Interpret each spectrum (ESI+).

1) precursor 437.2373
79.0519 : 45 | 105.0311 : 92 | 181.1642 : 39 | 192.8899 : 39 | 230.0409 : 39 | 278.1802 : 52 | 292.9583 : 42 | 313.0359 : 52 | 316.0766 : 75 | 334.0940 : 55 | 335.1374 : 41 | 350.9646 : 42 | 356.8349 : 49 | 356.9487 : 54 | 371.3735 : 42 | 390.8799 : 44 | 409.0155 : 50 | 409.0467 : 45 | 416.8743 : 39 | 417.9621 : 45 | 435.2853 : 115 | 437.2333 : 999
Tentative composition C18H38NaO10+. This ion alone may not settle the call. Elutes at 2.4 min.

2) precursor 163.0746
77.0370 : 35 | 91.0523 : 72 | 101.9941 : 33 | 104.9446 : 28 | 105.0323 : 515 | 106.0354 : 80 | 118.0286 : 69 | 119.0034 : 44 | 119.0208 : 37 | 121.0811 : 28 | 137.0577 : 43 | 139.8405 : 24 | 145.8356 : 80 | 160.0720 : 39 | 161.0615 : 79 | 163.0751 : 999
Tentative composition C10H11O2+. This scan alone may not settle the call. Elutes at 3.5 min.

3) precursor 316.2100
102.0905 : 82 C5H12NO+ | 105.0309 : 84 | 149.0592 : 999 C9H9O2+ | 150.0614 : 117 | 316.2100 : 158 precursor
Tentative composition C16H30NO5+. This scan alone may not settle the call. Elutes at 2.0 min.

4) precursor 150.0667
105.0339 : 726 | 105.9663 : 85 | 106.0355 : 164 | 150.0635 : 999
Ion formula C7H8N3O+; adduct and structure open. This scan alone may not settle the call. Elutes at 1.4 min.

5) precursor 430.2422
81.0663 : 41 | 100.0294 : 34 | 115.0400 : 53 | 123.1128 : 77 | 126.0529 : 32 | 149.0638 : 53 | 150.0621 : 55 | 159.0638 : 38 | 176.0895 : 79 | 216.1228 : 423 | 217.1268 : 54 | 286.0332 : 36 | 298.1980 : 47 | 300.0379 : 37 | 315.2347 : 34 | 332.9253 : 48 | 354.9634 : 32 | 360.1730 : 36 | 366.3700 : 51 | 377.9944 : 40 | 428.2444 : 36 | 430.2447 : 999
Ion formula C21H36NO8+; adduct and structure open. This scan alone may not settle the call. Elutes at 2.8 min.

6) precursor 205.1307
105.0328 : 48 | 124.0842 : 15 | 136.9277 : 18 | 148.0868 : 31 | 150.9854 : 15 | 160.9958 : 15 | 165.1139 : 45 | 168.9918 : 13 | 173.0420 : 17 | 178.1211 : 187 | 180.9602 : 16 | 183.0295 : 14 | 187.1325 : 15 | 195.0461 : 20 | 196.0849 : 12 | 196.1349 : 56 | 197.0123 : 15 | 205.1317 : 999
Ion formula C10H18N2NaO+; adduct and structure open. This scan alone may not settle the call. Elutes at 3.1 min.

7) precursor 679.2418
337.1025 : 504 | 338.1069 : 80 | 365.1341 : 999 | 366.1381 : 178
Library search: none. Ranked ion formulas (unconfirmed): C27H44NaO18+, score 0.10. Elutes at 0.8 min.

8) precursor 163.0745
97.0851 : 61 | 105.0327 : 642 C7H5O+ (loss of C3H6O) | 105.8605 : 73 | 117.9761 : 45 | 119.0021 : 45 | 145.0305 : 52 | 163.0742 : 999 precursor
Tentative composition C10H11O2+. This scan alone may not settle the call. Elutes at 1.1 min.
Structure candidates for C10H10O2 [M+H]+, most likely first: 1-hexa-1,3,5-triynoxybutan-2-ol, C#CC#CC#COCC(O)CC (0.30); 1-(7-methoxycyclohepta-1,3,4,6-tetraen-1-yl)ethanone, COC1=CC=C=CC=C1C(C)=O (0.10); Benzoylacetone, CC(=O)CC(=O)c1ccccc1 (0.10); Allyl benzoate, C=CCOC(=O)c1ccccc1 (0.10); other (0.40)

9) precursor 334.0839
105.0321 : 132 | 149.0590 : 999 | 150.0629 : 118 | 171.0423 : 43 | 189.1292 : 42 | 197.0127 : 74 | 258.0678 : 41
Tentative composition C21H13NNaO2+. This ion alone may not settle the call. Elutes at 2.8 min.

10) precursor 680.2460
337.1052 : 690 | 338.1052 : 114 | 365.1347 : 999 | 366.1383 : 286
Tentative composition C35H35N8O5S+. What was isolated is the M+1 isotope of that ion. Elutes at 2.0 min.

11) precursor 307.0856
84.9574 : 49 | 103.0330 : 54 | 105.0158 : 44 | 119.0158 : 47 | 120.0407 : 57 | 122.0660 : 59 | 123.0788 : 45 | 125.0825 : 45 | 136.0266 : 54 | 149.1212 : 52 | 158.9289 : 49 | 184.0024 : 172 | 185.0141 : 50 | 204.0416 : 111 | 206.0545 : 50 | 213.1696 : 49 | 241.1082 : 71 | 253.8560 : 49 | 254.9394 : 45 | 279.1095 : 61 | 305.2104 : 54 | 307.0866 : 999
Tentative composition C13H15N4O3S+. Elutes at 2.2 min.

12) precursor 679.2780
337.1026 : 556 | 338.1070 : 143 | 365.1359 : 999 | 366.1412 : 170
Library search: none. Ranked ion formulas (unconfirmed): C30H47O17+, score 0.12. Elutes at 1.3 min.

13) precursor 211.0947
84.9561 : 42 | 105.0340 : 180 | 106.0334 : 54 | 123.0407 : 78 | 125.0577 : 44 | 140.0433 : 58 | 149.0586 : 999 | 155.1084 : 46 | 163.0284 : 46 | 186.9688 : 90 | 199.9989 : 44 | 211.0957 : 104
Tentative composition C9H16NaO4+. This scan alone may not settle the call. Elutes at 1.8 min.

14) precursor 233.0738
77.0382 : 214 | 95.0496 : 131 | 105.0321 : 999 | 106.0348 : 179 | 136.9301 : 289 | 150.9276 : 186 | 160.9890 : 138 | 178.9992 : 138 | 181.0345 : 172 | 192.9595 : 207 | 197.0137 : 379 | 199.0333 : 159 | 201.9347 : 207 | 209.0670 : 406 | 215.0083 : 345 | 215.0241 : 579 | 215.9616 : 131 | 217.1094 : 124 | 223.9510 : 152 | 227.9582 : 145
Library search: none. No confident formula. Low-mass fragments fit 95.0496 C6H7O+, 77.0382 C6H5+. Elutes at 2.6 min.

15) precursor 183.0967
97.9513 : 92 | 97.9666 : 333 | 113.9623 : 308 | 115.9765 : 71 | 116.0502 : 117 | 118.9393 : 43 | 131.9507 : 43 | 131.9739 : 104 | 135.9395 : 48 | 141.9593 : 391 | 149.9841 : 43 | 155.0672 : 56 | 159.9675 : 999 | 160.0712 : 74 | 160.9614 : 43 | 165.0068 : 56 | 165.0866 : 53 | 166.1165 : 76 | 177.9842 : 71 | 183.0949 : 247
Likely inorganic or metal-containing ion. Elutes at 0.9 min.

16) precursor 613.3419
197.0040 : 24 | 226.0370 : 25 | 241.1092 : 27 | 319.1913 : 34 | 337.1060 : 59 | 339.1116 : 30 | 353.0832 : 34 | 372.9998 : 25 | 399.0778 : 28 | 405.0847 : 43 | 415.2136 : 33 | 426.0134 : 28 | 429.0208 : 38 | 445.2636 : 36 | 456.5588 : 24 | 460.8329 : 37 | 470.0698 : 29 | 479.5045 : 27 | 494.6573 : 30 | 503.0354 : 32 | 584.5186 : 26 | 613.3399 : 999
Tentative composition C26H54NaO14+. This ion alone may not settle the call. Elutes at 2.8 min.

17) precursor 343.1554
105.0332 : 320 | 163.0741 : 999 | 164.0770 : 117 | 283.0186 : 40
Ion formula C20H23O5+; adduct and structure open. This scan alone may not settle the call. Elutes at 2.8 min.

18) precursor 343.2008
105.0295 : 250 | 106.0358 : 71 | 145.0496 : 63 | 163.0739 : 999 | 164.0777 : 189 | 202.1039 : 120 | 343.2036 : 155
Tentative composition C20H27N2O3+. This scan alone may not settle the call. Elutes at 2.4 min.

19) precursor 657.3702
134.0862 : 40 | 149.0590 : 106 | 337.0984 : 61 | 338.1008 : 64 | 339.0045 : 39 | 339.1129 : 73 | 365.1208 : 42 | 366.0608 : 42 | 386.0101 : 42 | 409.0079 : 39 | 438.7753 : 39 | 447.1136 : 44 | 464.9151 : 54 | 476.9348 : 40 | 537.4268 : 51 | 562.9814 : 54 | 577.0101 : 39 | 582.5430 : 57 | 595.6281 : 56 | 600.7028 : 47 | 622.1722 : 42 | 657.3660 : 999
Tentative composition C28H58NaO15+. This ion alone may not settle the call. Elutes at 2.9 min.

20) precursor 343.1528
105.0342 : 176 C7H5O+ | 106.0353 : 62 | 163.0748 : 999 C10H11O2+ | 164.0769 : 123 | 265.0115 : 46
Tentatively Di(propylene glycol) dibenzoate, CC(COCC(C)OC(=O)c1ccccc1)OC(=O)c1ccccc1 or a related isomer (C20H22O5, [M+H]+). This scan alone may not settle the call. Elutes at 1.6 min.
Structure candidates for C20H22O5 [M+H]+, most likely first: Di(propylene glycol) dibenzoate, CC(COCC(C)OC(=O)c1ccccc1)OC(=O)c1ccccc1 (0.40); 2-(2-benzoyloxypropoxy)propyl benzoate, CC(COC(=O)c1ccccc1)OCC(C)OC(=O)c1ccccc1 (0.07); 3-(3-benzoyloxypropoxy)propyl benzoate, O=C(OCCCOCCCOC(=O)c1ccccc1)c1ccccc1 (0.06); other (0.47)

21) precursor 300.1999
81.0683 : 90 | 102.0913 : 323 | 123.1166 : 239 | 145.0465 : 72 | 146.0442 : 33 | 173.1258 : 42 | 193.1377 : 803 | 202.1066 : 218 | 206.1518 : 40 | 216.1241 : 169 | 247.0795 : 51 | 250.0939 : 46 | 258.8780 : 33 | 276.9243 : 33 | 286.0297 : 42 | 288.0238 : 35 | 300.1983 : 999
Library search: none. No confident formula. Low-mass fragments fit 123.1166 C9H15+, 102.0913 C5H12NO+. Elutes at 2.4 min.

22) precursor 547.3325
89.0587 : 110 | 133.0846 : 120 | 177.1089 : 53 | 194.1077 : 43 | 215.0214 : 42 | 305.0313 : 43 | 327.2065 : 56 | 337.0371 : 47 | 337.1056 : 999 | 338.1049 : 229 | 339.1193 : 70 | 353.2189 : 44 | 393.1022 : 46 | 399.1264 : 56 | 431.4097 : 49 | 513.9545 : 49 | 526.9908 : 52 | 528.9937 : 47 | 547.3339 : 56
Ion formula C24H51O13+; adduct and structure open. This scan alone may not settle the call. Much of the strong signal is not assigned to this ion. Elutes at 2.7 min.

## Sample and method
Instrument: maXis
Sample: run type: blank
Data set: Danone fermentation study
